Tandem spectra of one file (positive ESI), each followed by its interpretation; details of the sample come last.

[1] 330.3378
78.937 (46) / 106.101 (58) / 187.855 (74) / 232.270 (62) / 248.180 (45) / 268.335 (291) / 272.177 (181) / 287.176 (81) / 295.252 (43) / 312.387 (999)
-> Best ion formula, uncertain: C20H44NO2+. Much of the strong signal is not assigned to this ion. RT 28.9 min.

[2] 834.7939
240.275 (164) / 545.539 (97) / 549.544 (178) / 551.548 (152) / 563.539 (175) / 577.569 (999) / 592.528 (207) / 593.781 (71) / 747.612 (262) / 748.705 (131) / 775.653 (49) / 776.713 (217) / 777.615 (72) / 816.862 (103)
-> Best ion formula, uncertain: C53H104NO5+. RT 28.9 min.

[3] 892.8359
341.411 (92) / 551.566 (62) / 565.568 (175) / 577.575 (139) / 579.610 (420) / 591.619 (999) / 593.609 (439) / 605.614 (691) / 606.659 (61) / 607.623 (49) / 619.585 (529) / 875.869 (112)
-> Best ion formula, uncertain: C56H110NO6+. RT 28.9 min.

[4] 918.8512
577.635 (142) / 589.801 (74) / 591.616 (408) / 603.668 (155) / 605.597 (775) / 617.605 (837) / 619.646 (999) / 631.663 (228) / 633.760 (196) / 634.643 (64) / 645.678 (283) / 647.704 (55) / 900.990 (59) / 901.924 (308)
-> Best ion formula, uncertain: C58H112NO6+. RT 28.9 min.

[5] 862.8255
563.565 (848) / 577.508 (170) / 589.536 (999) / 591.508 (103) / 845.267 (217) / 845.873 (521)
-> Best ion formula, uncertain: C55H108NO5+. A better scan would help confirm this. Much of the strong signal is not assigned to this ion. RT 28.9 min.

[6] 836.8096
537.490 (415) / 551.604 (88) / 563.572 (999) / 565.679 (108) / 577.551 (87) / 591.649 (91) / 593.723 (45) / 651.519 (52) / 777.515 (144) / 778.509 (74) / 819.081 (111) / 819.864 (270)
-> Best ion formula, uncertain: C53H106NO5+. RT 29.0 min.

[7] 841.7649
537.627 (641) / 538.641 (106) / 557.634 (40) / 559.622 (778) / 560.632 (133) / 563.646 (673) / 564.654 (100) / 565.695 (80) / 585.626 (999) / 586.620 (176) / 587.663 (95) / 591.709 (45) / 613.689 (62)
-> Best ion formula, uncertain: C53H102NaO5+. This ion alone may not settle the call. RT 29.0 min.

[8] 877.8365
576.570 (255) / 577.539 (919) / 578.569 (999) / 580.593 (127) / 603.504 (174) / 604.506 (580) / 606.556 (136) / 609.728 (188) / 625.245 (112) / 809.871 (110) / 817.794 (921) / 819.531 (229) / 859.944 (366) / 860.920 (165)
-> Best ion formula, uncertain: C55H109N2O5+. A better scan would help confirm this. RT 29.0 min.

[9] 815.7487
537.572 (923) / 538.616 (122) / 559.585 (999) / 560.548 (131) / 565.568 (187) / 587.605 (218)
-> Best ion formula, uncertain: C51H100NaO5+. This ion alone may not settle the call. RT 29.0 min.

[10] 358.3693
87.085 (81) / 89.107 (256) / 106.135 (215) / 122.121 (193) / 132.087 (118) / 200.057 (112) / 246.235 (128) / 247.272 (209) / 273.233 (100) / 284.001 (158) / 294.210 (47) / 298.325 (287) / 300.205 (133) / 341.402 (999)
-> Best ion formula, uncertain: C22H48NO2+. RT 29.1 min.

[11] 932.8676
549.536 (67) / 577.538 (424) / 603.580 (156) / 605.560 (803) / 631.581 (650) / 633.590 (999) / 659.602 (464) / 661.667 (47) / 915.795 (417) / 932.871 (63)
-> The ion is C59H114NO6+. RT 29.1 min.

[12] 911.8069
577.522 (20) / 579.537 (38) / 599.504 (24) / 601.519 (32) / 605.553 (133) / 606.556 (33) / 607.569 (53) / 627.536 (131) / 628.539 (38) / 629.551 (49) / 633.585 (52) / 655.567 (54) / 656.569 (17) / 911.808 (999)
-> Ion C57H108NaO6+, likely [M+Na]+ of C57H108O6; structure open. RT 29.1 min.
Peak assignments: 911.808 = C57H108NaO6+ (precursor); 655.567 = C41H76NaO4+; 633.585 = C41H77O4+; 629.551 = C39H74NaO4+; 627.536 = C39H72NaO4+; 607.569 = C39H75O4+; 605.553 = C39H73O4+; 601.519 = C37H70NaO4+; 599.504 = C37H68NaO4+; 579.537 = C37H71O4+; 577.522 = C37H69O4+

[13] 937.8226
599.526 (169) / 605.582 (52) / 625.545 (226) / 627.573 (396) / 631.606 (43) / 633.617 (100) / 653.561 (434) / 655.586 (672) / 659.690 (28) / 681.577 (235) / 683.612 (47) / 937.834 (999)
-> The ion is C59H110NaO6+. A better scan would help confirm this. RT 29.1 min.

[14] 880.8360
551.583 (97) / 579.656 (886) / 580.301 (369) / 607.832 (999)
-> Best ion formula, uncertain: C55H110NO6+. A better scan would help confirm this. RT 29.1 min.

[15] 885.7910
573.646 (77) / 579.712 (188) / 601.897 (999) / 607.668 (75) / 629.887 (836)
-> The ion is C55H106NaO6+. A better scan would help confirm this. Much of the strong signal is not assigned to this ion. RT 29.1 min.

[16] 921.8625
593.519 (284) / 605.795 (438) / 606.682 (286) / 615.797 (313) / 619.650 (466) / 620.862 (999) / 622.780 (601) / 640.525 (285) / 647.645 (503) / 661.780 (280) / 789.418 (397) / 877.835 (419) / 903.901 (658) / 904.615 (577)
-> The ion is C57H113N2O6+. This ion alone may not settle the call. RT 29.2 min.

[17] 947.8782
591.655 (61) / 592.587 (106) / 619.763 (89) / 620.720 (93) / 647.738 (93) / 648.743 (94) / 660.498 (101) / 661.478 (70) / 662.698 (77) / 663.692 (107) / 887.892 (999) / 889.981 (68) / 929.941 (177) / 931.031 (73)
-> Best ion formula, uncertain: C59H115N2O6+. This ion alone may not settle the call. RT 29.2 min.
Peak assignments: 648.743 = C45H94N+

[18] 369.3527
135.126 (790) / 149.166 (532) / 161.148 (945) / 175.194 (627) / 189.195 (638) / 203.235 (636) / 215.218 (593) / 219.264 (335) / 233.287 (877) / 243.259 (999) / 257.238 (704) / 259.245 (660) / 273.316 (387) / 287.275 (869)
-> The ion is C27H45+. A better scan would help confirm this. Much of the strong signal is not assigned to this ion. RT 29.2 min.

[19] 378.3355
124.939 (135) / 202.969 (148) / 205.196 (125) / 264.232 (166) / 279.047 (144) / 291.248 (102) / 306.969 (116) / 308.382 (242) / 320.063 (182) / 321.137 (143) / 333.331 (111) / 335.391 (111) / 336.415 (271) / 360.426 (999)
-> The ion is C22H45NNaO2+. This ion alone may not settle the call. Much of the strong signal is not assigned to this ion. RT 29.3 min.

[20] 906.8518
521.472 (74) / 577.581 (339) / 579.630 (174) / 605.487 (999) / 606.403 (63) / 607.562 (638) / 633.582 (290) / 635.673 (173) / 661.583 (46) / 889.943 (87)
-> The ion is C57H112NO6+. RT 29.3 min.

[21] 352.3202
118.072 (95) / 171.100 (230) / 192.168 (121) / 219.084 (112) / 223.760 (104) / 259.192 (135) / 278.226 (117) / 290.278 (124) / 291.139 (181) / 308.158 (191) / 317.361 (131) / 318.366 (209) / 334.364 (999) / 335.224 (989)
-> Best ion formula, uncertain: C20H43NNaO2+. This ion alone may not settle the call. Much of the strong signal is not assigned to this ion. RT 29.3 min.

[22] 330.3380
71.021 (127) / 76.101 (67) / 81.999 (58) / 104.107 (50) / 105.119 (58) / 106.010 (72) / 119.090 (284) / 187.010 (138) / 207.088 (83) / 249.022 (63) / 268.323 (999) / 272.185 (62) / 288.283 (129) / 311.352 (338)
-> Best ion formula, uncertain: C20H44NO2+. RT 29.3 min.

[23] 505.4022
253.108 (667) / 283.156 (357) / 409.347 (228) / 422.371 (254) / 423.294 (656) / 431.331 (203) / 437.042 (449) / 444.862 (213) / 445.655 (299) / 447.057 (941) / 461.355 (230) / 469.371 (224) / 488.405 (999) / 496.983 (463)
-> Best ion formula, uncertain: C30H53N2O4+. A better scan would help confirm this. Much of the strong signal is not assigned to this ion. RT 29.3 min.

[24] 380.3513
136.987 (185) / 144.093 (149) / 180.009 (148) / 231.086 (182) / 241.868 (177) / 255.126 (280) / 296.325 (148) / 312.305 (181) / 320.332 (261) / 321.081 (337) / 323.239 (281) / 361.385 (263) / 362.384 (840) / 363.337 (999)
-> Best ion formula, uncertain: C22H47NNaO2+. This ion alone may not settle the call. Much of the strong signal is not assigned to this ion. RT 29.4 min.

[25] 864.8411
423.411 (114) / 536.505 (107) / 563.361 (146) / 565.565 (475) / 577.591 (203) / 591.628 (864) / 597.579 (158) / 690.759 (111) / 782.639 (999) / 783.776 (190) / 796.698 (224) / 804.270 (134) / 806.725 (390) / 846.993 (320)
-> Best ion formula, uncertain: C55H110NO5+. RT 29.4 min.

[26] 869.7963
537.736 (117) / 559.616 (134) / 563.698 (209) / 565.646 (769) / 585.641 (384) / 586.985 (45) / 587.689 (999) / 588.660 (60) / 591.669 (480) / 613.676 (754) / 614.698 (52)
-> Best ion formula, uncertain: C55H106NaO5+. This ion alone may not settle the call. RT 29.4 min.

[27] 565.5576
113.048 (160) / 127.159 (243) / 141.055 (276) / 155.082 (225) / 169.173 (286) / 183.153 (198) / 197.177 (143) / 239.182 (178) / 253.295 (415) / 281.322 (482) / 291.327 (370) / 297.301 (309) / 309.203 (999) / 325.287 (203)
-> Small ions: 155.082 C7H11N2O2+, 141.055 C7H9O3+. Formula: undetermined. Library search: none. RT 29.5 min.

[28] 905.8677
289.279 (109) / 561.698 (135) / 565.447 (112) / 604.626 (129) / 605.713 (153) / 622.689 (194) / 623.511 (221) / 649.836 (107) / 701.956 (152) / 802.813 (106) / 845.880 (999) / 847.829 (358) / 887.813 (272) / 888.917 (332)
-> Best ion formula, uncertain: C57H113N2O5+. This ion alone may not settle the call. RT 29.5 min.

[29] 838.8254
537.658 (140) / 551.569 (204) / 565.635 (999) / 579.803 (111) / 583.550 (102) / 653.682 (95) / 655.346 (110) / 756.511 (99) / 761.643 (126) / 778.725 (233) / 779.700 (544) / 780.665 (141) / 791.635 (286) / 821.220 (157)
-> Best ion formula, uncertain: C53H108NO5+. A better scan would help confirm this. RT 29.5 min.

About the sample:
Sample origin: Homo sapiens
Instrument: LTQ Orbitrap Velos
Study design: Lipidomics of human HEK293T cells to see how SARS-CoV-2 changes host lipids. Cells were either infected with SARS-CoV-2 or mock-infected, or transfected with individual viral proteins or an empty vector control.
Sample metadata: treatment: GFP plasmid; time: 48 h; strain: HEK293T; material: cells
Dataset: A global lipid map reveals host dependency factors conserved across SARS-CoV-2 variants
